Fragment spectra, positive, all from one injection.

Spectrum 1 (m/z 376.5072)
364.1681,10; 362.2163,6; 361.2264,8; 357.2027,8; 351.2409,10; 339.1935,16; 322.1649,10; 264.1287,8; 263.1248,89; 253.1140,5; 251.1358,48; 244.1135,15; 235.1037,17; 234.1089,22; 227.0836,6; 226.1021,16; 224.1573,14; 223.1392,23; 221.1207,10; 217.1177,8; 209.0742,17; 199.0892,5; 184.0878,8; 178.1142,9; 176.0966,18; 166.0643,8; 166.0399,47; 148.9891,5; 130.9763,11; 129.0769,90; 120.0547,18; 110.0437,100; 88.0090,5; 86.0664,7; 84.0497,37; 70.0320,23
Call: Reads as inorganic or metal-containing ion. This scan alone may not settle the call. Confidence 0.78. tR 157 s.

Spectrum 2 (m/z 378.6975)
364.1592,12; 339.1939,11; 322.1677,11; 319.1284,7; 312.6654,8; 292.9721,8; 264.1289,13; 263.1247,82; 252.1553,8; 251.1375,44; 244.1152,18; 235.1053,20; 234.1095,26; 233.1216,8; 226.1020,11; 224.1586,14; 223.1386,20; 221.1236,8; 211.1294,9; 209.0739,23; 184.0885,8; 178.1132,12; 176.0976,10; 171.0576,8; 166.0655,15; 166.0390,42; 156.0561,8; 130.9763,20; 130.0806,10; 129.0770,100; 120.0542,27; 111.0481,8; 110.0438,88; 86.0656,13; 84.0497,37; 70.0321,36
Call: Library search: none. No confident formula. tR 160 s.

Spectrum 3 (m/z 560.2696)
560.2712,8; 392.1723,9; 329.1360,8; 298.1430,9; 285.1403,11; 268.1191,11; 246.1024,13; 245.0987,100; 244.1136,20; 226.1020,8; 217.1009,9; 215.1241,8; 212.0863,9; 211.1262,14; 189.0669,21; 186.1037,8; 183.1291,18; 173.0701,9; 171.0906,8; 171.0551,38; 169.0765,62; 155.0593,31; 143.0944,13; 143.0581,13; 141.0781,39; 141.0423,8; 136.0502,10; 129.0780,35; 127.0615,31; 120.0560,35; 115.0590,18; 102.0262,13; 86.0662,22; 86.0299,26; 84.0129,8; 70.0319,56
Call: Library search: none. No confident formula. tR 164 s.

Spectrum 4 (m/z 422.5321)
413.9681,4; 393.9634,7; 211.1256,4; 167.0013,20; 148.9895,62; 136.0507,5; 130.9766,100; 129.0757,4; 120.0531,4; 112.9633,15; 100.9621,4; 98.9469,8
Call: Reads as inorganic or metal-containing ion. Confidence 0.80. tR 175 s.

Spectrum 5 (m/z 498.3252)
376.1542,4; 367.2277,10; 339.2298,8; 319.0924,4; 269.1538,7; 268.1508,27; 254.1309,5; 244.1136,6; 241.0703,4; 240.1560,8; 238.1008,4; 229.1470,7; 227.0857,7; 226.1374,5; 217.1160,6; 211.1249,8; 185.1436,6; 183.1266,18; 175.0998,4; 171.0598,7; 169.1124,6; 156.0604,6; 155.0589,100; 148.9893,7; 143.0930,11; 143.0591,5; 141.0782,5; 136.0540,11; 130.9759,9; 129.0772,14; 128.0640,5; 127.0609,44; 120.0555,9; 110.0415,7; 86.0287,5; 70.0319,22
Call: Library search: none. No confident formula. tR 185 s.

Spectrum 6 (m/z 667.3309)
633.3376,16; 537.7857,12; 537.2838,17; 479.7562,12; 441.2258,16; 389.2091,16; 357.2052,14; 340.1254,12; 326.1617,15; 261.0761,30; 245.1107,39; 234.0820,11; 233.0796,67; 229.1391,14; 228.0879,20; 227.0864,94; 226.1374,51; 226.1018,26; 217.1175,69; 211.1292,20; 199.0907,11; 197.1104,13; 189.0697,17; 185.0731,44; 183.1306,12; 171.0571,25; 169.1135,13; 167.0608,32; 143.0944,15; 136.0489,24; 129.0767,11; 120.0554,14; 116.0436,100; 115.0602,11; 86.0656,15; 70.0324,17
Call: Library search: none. No confident formula. tR 188 s.

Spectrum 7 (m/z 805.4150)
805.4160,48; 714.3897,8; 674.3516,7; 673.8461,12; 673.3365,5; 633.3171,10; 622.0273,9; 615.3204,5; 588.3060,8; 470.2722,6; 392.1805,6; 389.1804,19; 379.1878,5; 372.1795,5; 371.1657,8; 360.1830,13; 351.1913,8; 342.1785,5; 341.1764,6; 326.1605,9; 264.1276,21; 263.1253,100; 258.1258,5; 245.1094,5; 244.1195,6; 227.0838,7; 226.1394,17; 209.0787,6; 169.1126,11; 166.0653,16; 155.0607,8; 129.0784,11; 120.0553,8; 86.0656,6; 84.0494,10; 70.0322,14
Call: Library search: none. No confident formula. tR 196 s.

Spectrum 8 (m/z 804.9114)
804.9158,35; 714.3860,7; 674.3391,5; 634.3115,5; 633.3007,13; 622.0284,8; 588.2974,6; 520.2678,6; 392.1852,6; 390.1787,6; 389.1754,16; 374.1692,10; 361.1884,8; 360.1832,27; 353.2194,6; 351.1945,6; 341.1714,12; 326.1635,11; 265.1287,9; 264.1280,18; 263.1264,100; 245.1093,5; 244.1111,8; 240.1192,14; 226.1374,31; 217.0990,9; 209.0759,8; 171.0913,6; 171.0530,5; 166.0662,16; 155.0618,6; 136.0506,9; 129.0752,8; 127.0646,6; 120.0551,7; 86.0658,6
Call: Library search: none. No confident formula. tR 198 s.

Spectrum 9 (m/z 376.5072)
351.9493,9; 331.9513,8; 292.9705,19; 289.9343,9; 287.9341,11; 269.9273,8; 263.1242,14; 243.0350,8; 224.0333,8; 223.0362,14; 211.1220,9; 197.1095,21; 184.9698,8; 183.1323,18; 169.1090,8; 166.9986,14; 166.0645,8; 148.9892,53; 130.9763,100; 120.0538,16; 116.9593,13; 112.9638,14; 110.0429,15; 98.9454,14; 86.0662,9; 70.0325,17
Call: Reads as inorganic or metal-containing ion. This scan alone may not settle the call. Confidence 0.78. tR 199 s.

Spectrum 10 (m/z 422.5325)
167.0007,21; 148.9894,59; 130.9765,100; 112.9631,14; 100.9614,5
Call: Reads as inorganic or metal-containing ion. Confidence 0.80. tR 214 s.

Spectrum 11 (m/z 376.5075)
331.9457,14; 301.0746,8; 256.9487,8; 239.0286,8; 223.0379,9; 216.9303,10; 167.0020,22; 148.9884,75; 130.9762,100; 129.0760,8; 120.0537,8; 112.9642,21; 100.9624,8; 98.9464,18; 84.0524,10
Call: Reads as inorganic or metal-containing ion. Confidence 0.80. tR 234 s.

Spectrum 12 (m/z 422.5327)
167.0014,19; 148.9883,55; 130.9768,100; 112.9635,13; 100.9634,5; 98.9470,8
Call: Reads as inorganic or metal-containing ion. Confidence 0.80. tR 246 s.

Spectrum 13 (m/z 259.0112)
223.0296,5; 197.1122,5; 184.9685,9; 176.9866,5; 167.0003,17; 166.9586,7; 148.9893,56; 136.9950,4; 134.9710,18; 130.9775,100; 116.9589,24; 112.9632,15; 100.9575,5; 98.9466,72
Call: Reads as inorganic or metal-containing ion. Confidence 0.80. tR 253 s.

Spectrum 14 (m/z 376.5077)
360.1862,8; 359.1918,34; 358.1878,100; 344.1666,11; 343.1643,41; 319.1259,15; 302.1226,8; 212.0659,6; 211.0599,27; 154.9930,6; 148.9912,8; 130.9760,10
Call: Reads as inorganic or metal-containing ion. This scan alone may not settle the call. Confidence 0.78. tR 275 s.

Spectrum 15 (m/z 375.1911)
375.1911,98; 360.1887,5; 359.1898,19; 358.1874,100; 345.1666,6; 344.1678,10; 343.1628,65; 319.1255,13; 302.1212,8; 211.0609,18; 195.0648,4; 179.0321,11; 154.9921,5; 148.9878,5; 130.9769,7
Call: Tentative composition C20H27N2O5+. Another ion of the same compound would help confirm this. tR 275 s.

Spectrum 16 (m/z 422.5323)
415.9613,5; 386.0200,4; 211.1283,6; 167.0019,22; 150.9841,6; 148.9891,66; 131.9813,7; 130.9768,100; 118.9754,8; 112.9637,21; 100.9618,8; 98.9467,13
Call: Reads as inorganic or metal-containing ion. Confidence 0.80. tR 287 s.

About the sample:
Organism listed for the study: Skin microbe isolates
Mass spectrometer: impact HD
Preparation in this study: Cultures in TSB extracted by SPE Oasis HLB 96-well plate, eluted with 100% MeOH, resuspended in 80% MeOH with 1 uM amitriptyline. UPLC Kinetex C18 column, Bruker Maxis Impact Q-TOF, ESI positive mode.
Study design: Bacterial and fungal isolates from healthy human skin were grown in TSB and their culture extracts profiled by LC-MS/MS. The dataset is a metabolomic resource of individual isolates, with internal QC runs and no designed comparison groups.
Material: culture extract of skin isolate
Extract: SPE HLB, 100% MeOH elution
Medium: TSB
Setting: human skin isolate
Data set: Human Skin Microbiome Isolates
